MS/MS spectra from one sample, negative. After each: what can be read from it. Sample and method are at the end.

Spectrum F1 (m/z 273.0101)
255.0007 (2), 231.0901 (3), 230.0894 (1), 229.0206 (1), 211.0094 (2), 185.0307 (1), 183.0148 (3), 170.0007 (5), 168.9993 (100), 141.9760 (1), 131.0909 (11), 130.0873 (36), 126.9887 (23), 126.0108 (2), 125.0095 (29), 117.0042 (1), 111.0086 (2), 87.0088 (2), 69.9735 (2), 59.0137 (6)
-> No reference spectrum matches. No confident formula. By mass alone: 59.0137 C2H3O2-. Collision energy 27.5.

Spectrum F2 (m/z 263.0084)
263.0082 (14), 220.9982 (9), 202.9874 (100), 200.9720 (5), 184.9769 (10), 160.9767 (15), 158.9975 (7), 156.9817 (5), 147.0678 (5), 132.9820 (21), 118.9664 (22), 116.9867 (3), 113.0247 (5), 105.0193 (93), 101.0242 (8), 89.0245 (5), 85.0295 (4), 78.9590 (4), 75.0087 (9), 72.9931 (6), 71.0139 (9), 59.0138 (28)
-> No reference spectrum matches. No confident formula. Precursor loses C2H4O2 to 202.9874. By mass alone: 105.0193 C3H5O4-, 101.0242 C4H5O3-, 89.0245 C3H5O3-, 75.0087 C2H3O3-, 72.9931 C2HO3-, 71.0139 C3H3O2-, 59.0138 C2H3O2-. Collision energy 27.5.

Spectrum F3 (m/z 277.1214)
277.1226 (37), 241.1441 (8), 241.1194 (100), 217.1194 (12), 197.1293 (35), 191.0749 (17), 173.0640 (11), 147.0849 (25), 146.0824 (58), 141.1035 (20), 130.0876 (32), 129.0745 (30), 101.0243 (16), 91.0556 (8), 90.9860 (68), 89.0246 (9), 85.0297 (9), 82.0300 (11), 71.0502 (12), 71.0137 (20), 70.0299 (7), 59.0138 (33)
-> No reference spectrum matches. No confident formula. By mass alone: 146.0824 C6H12NO3-, 141.1035 C7H13N2O-, 130.0876 C6H12NO2-, 101.0243 C4H5O3-, 91.0556 C7H7-, 89.0246 C3H5O3-, 85.0297 C4H5O2-, 82.0300 C4H4NO-, 71.0502 C4H7O-, 71.0137 C3H3O2-, 70.0299 C3H4NO-, 59.0138 C2H3O2-. Collision energy 27.5.

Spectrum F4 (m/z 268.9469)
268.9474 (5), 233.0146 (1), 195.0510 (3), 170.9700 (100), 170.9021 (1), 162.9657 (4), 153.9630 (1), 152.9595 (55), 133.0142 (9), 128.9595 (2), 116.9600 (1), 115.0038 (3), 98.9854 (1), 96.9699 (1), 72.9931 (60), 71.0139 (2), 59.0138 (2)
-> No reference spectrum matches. No confident formula. Precursor loses H3PO4 to 170.9700. Collision energy 27.5.

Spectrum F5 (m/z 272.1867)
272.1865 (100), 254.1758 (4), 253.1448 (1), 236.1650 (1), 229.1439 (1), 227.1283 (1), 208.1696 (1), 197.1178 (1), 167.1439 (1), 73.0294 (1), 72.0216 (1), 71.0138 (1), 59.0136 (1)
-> C14H26NO4-; most likely C14H27NO4 as [M-H]-. No structure assigned. (p = 0.74). Collision energy 27.5.
Annotated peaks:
- 59.0136 C2H3O2-
- 71.0138 C3H3O2-
- 73.0294 C3H5O2-
- 167.1439 C11H19O-
- 197.1178 C11H17O3-
- 227.1283 C12H19O4-
- 229.1439 C12H21O4-
- 236.1650 C14H22NO2-
- 254.1758 C14H24NO3-
- 272.1865 precursor
Structure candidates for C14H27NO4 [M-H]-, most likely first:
- O=C(O)CCCCCCCCCCC(=O)NCCO, p=0.21
- other, p=0.79

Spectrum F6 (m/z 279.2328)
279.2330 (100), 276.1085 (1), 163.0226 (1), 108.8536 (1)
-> Tentative composition C18H31O2-. Collision energy 27.5.

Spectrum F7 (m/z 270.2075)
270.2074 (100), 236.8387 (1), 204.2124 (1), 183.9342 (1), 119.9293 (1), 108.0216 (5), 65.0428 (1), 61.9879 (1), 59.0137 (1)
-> Tentative composition C15H28NO3-. (p = 0.78). Collision energy 27.5.
Annotated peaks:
- 59.0137 C2H3O2-
- 108.0216 C6H4O2-•
- 270.2074 precursor

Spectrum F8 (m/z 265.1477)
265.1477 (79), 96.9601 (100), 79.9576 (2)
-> [M-H]- of C12H26O4S; probably Dodecyl sulfate, CCCCCCCCCCCCOS(=O)(=O)O or a near isomer. Class: Organic sulfuric acids and derivatives. (p = 0.79). Collision energy 27.5.
Annotated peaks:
- 96.9601 HO4S-
- 265.1477 precursor
Structure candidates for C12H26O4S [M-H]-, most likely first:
- Dodecyl sulfate, CCCCCCCCCCCCOS(=O)(=O)O, p=0.79
- other, p=0.21

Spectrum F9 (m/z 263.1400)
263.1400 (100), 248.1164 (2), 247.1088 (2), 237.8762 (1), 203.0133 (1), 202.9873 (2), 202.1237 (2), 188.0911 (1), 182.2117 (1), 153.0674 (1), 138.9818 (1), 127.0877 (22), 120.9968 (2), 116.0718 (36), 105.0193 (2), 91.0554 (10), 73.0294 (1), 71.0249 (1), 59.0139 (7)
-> [M-H]- of C14H20N2O3; probably Phenylalanylvaline, CC(C)C(NC(=O)C(N)Cc1ccccc1)C(=O)O or a near isomer. Class: Carboxylic acids and derivatives. (p = 0.86). Collision energy 27.5.
Annotated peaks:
- 59.0139 C2H3O2-
- 91.0554 C7H7-
- 116.0718 C5H10NO2-
- 127.0877 C6H11N2O-
- 202.1237 C13H16NO-
- 247.1088 C13H15N2O3-
- 263.1400 precursor
Structure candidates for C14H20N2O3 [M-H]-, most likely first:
- Phenylalanylvaline, CC(C)C(NC(=O)C(N)Cc1ccccc1)C(=O)O, p=0.86
- other, p=0.14

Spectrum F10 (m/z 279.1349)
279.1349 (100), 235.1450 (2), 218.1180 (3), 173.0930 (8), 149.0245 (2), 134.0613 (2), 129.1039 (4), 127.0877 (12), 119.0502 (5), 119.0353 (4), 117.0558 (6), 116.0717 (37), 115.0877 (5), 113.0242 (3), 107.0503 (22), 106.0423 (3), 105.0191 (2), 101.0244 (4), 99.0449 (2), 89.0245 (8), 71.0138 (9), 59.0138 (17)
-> C14H19N2O4-; most likely C14H20N2O4 as [M-H]-. No structure assigned. Class: Carboxylic acids and derivatives. (p = 0.81). Collision energy 27.5.
Annotated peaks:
- 59.0138 C2H3O2-
- 71.0138 C3H3O2-
- 89.0245 C3H5O3-
- 99.0449 C5H7O2-
- 101.0244 C4H5O3-
- 105.0191 C3H5O4-
- 107.0503 C7H7O-
- 113.0242 C5H5O3-
- 115.0877 C5H11N2O-
- 116.0717 C5H10NO2-
- 117.0558 C5H9O3-
- 119.0353 C4H7O4-
- 119.0502 C8H7O-
- 127.0877 C6H11N2O-
- 129.1039 C6H13N2O-
- 134.0613 C8H8NO-
- 149.0245 C8H5O3-
- 173.0930 C7H13N2O3-
- 218.1180 C13H16NO2-
- 235.1450 C13H19N2O2-
- 279.1349 precursor
Structure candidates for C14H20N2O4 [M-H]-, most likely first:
- Tyrosyl-Valine, CC(C)C(NC(=O)C(N)Cc1ccc(O)cc1)C(=O)O, p=0.18
- CCCC(NC(=O)C(N)Cc1ccc(O)cc1)C(=O)O (in silico), p=0.11
- CCCC(N)C(=O)NC(Cc1ccc(O)cc1)C(=O)O, p=0.04
- Val-Tyr, CC(C)C(N)C(=O)NC(Cc1ccc(O)cc1)C(=O)O, p=0.04
- other, p=0.63

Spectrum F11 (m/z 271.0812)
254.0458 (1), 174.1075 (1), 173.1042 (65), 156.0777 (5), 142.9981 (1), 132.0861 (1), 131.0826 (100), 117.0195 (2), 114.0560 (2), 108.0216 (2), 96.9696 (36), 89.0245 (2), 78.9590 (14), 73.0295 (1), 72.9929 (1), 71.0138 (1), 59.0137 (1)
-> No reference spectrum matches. Candidate ion formulas, none certain: C6H16N4O6P- 0.15. Precursor loses H3PO4 to 173.1042. By mass alone: 173.1042 C6H13N4O2-, 156.0777 C6H10N3O2-, 131.0826 C5H11N2O2-. Collision energy 27.5.

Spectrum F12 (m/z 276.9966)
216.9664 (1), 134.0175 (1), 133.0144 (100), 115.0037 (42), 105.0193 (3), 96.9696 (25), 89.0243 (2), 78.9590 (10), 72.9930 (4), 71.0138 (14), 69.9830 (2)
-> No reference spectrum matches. Candidate ion formulas, none certain: C5H10O11P- 0.58. If right, neutral C5H11O11P, [M-H]-. Assuming C5H10O11P-: peaks explained: 133.0144 C4H5O5-, 115.0037 C4H3O4-, 96.9696 H2O4P-, 78.9590 O3P-, 72.9930 C2HO3-, 71.0138 C3H3O2-. Collision energy 27.5.

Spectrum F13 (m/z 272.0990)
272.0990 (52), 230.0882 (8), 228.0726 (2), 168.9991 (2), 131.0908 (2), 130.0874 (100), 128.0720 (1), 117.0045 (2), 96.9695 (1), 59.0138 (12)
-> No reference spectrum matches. Candidate ion formulas, none certain: C8H18NO9- 0.90. Assuming C8H18NO9-: peaks explained: 230.0882 C6H16NO8-, 130.0874 C6H12NO2-, 59.0138 C2H3O2-. Collision energy 27.5.

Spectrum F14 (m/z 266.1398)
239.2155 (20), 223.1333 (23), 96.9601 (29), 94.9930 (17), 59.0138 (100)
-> C14H20NO4-; most likely C14H21NO4 as [M-H]-. No structure assigned. (p = 0.73). Collision energy 27.5.
Annotated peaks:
- 59.0138 C2H3O2-
- 223.1333 C13H19O3-

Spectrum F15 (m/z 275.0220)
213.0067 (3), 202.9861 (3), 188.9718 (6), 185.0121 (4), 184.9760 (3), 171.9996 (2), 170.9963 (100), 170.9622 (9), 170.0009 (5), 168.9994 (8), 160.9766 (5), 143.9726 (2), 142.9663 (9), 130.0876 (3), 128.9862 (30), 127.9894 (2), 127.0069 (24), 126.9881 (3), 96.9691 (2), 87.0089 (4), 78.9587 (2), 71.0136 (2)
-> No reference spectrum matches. No confident formula. Collision energy 27.5.

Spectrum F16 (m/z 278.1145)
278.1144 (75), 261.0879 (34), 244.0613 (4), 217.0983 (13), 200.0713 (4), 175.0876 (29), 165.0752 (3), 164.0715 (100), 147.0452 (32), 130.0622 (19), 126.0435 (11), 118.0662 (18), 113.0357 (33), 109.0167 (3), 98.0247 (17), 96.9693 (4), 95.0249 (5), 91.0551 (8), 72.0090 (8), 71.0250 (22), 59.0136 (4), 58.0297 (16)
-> [M-H]- of C13H17N3O4; probably asparaginyl-phenylalanine, NC(=O)CC(N)C(=O)NC(Cc1ccccc1)C(=O)O or a near isomer. Class: Carboxylic acids and derivatives. (p = 0.86). Collision energy 27.5.
Annotated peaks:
- 58.0297 C2H4NO-
- 71.0250 C2H3N2O-
- 72.0090 C2H2NO2-
- 91.0551 C7H7-
- 95.0249 C4H3N2O-
- 98.0247 C4H4NO2-
- 113.0357 C4H5N2O2-
- 118.0662 C8H8N-
- 126.0435 C5H6N2O2-•
- 130.0622 C4H8N3O2-
- 147.0452 C9H7O2-
- 164.0715 C9H10NO2-
- 175.0876 C10H11N2O-
- 200.0713 C12H10NO2-
- 217.0983 C12H13N2O2-
- 261.0879 C13H13N2O4-
- 278.1144 precursor
Structure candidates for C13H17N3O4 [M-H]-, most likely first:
- asparaginyl-phenylalanine, NC(=O)CC(N)C(=O)NC(Cc1ccccc1)C(=O)O, p=0.86
- other, p=0.14

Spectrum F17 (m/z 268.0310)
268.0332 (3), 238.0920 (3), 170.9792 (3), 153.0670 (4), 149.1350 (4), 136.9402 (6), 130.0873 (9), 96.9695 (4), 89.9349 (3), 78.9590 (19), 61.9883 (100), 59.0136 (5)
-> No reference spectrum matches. Candidate ion formulas, none certain: C7H10NO10- 0.61. Collision energy 27.5.

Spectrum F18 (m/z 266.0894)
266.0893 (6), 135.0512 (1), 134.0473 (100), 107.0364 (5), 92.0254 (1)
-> [M-H]- of C10H13N5O4, probably Adenosine, Nc1ncnc2c1ncn2C1OC(CO)C(O)C1O. (p = 0.78). Collision energy 27.5.
Annotated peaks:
- 107.0364 C4H3N4-
- 134.0473 C5H4N5- deprotonated adenine
- 266.0893 precursor
Structure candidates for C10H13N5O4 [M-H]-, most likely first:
- Adenosine, Nc1ncnc2c1ncn2C1OC(CO)C(O)C1O, p=0.78
- other, p=0.22

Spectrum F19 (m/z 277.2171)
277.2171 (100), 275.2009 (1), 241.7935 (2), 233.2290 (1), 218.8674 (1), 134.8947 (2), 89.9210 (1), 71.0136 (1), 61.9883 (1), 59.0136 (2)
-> Ion formula C18H29O2-; adduct and structure open. Collision energy 27.5.

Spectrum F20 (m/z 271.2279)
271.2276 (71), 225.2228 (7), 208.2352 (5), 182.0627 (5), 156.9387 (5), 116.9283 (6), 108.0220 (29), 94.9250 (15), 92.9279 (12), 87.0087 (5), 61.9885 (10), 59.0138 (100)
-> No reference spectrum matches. Candidate ion formulas, none certain: C16H31O3- 0.87. Assuming C16H31O3-: assigned ions: 225.2228 C15H29O-, 87.0087 C3H3O3-, 59.0138 C2H3O2-. Collision energy 27.5.

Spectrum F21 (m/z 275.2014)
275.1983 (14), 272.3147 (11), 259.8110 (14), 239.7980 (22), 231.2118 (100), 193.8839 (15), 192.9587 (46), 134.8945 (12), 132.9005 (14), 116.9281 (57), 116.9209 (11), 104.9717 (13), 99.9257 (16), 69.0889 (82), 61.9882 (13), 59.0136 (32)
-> Ion formula C18H27O2-; adduct and structure open. Some main peaks are unassigned, so the spectrum may be mixed. Collision energy 27.5.

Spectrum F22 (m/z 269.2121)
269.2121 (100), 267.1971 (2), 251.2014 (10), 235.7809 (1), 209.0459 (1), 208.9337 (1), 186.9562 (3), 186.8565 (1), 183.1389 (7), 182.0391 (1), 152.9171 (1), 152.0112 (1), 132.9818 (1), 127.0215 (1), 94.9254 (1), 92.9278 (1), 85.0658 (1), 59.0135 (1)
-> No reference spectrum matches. Candidate ion formulas, none certain: C16H29O3- 0.93. Assuming C16H29O3-: fragments: 251.2014 C16H27O2-, 183.1389 C11H19O2-, 85.0658 C5H9O-, 59.0135 C2H3O2-. Precursor loses H2O to 251.2014. Collision energy 27.5.

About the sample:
Source given for the study: Pinellia ternata
Acquired on: Q Exactive
Study: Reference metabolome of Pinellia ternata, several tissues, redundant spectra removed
